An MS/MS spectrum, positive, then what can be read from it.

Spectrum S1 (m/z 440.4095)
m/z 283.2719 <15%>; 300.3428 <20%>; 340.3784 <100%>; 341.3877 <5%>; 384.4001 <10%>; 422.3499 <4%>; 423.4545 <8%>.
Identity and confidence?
The ion is C27H54NO3+. This scan alone may not settle the call. Eluted at 2657 s.

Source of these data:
Organism or sample type: Homo sapiens
Instrument: LTQ Orbitrap Velos
Time: 36 h
Method: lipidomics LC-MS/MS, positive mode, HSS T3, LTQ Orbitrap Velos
Material: primary lung fibroblasts
Treatment: icMERS-CoV infection
Project: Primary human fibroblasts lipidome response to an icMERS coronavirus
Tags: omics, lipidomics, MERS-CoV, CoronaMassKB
